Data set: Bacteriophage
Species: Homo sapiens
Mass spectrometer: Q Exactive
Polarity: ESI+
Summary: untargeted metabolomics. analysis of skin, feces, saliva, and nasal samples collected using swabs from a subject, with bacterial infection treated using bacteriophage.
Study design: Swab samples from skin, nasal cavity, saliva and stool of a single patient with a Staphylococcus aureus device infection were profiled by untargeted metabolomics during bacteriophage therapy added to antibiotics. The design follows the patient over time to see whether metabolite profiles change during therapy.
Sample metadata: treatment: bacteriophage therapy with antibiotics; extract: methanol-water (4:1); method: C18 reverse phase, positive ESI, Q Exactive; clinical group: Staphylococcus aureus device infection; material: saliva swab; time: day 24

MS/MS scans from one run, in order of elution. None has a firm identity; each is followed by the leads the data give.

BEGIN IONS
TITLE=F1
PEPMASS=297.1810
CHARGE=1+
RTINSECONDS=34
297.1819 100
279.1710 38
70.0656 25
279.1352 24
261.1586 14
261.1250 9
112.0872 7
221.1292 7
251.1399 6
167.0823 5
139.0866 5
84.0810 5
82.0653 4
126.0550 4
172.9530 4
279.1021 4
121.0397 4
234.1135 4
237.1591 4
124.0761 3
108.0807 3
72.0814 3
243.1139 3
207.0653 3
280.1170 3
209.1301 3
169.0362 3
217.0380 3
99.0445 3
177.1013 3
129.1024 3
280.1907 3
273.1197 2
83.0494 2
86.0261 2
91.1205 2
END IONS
Mass differences fit H2O to 279.1710, C2H6O to 251.1399. C15H25N2O4+; most likely C15H24N2O4 as [M+H]+. No structure assigned.

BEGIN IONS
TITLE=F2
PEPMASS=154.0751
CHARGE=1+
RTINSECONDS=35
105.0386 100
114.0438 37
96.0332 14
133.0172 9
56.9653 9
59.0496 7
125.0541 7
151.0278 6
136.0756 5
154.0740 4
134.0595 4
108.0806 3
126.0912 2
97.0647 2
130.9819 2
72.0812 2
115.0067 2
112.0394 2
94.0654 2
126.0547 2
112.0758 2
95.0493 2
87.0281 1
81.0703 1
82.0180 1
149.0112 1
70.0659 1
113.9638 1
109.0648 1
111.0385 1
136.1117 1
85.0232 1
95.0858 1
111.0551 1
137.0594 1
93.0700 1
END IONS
Low-mass fragments fit 59.0496 C3H7O+.

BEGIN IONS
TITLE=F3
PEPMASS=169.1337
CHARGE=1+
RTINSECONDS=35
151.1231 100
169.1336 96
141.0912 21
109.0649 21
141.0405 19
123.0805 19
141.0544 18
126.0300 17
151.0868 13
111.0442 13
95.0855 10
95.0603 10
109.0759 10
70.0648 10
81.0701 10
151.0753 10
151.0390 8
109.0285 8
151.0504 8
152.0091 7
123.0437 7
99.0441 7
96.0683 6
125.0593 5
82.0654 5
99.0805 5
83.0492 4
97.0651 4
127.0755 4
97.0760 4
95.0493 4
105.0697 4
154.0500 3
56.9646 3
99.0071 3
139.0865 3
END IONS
Mass differences fit H2O to 151.1231. C9H17N2O+; most likely C9H16N2O as [M+H]+. No structure assigned.

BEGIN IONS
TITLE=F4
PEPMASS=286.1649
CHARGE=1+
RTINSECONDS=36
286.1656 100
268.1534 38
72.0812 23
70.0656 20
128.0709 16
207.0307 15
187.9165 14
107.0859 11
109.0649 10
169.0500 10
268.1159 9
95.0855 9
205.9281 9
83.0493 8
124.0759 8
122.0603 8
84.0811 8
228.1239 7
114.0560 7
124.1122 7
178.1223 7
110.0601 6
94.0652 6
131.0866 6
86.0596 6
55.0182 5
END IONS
Mass differences fit H2O to 268.1534, C6H10O5 to 124.1122. C14H24NO5+; most likely C14H23NO5 as [M+H]+. No structure assigned.

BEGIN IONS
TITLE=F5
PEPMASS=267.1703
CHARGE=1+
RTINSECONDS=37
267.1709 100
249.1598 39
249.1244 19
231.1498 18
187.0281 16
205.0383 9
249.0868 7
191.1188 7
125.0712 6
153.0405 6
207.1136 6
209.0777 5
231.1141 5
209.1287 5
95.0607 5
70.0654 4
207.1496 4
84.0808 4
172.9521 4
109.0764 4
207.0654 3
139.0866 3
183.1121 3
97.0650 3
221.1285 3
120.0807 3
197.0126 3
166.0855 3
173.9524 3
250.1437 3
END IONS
Mass differences fit H2O to 249.1598, 2 H2O to 231.1498, C2H4O2 to 207.1496. Tentative composition C14H23N2O3+.

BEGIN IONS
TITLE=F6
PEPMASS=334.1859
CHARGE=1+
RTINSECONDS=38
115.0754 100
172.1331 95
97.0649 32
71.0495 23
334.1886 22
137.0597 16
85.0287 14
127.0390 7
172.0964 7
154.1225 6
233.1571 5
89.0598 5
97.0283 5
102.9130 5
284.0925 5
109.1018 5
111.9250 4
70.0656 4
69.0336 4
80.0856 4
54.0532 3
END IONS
Mass differences fit C6H10O5 to 172.1331. Tentative composition C15H28NO7+.

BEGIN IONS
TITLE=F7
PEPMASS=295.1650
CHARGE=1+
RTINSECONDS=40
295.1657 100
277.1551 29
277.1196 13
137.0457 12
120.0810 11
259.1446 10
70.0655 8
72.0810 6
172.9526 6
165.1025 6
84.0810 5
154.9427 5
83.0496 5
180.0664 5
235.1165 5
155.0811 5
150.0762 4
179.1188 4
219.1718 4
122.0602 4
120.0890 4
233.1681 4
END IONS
Mass differences fit H2O to 277.1551, 2 H2O to 259.1446. Tentative composition C15H23N2O4+.

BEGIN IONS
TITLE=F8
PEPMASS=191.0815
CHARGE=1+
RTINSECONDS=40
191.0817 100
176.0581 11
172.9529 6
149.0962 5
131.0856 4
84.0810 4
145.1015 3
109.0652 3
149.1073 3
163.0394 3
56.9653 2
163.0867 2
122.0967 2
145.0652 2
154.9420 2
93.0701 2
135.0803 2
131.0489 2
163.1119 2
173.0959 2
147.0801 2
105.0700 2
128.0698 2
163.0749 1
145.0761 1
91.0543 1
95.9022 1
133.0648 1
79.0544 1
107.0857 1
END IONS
Mass differences fit CO to 163.0867, CH2O2 to 145.0761. Tentative composition C10H11N2O2+.

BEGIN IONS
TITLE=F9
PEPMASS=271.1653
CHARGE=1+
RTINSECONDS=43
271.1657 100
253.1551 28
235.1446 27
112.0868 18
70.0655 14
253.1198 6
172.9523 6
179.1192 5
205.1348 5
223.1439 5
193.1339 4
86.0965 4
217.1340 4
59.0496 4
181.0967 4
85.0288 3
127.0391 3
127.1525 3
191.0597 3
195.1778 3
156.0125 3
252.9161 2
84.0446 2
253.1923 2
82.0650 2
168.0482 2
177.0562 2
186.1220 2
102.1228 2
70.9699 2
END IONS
Mass differences fit H2O to 253.1551, 2 H2O to 235.1446, 3 H2O to 217.1340. Tentative composition C13H23N2O4+. A better scan would help confirm this.

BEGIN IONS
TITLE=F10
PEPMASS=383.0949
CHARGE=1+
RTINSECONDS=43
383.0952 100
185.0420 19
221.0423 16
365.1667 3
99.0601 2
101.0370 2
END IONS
Mass differences fit C6H10O5 to 221.0423. C15H20NaO10+; most likely C15H20O10 as [M+Na]+. No structure assigned.
Ranked candidates for C15H20O10 [M+Na]+: Glucosyringic acid, COc1cc(C(=O)O)cc(OC)c1OC1OC(CO)C(O)C(O)C1O 9%; Benzoic acid + 1O, 2MeO, O-Hex, COc1cc(C(=O)OC2OC(CO)C(O)C(O)C2O)cc(OC)c1O 8%; COc1cc(C(=O)OC2OC(CO)C(O)C(O)C2O)cc(O)c1OC 8%; COc1cc(C(=O)O)c(OC)cc1OC1OC(CO)C(O)C(O)C1O (in silico) 3%; not listed 72%

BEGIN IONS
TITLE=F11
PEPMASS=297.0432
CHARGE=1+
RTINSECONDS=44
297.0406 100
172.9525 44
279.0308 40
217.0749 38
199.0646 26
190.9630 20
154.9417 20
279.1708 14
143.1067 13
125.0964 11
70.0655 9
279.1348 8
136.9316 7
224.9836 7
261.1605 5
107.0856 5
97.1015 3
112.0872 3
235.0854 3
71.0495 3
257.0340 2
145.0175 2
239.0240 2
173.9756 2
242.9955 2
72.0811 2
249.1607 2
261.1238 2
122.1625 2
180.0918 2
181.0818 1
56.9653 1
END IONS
Low-mass fragments fit 107.0856 C8H11+, 71.0495 C4H7O+, 70.0655 C4H8N+. Possible markers: 70.0655 (proline immonium).

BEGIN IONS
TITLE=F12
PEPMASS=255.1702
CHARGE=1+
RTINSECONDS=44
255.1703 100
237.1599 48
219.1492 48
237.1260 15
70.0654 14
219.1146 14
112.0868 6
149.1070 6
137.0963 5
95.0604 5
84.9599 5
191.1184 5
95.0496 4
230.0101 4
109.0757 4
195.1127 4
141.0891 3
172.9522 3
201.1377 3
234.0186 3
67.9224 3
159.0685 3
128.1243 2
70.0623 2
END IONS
Mass differences fit H2O to 237.1599, 2 H2O to 219.1492. Tentative composition C13H23N2O3+. Another ion of the same compound would help confirm this.

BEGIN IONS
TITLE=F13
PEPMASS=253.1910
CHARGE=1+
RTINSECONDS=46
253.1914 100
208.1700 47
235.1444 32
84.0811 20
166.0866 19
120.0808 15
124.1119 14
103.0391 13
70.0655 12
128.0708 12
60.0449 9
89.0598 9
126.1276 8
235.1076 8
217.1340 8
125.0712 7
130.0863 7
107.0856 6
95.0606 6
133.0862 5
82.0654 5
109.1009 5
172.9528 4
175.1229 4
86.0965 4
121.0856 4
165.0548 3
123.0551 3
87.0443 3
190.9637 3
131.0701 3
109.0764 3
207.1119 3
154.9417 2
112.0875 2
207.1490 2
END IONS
Mass differences fit CH3NO to 208.1700. Tentative composition C14H25N2O2+. This spectrum alone may not be enough to confirm it.

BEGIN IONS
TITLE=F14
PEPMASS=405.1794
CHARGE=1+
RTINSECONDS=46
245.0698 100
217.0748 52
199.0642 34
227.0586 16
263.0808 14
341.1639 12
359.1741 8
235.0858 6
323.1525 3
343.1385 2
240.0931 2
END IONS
Mass differences fit CH2O2 + H2O to 341.1639. Formula candidates: C16H29N4O6S+, score 0.10.

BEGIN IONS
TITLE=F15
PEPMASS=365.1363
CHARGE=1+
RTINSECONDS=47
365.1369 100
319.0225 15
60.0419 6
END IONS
Tentative composition C20H22NaO5+. Another ion of the same compound would help confirm this.
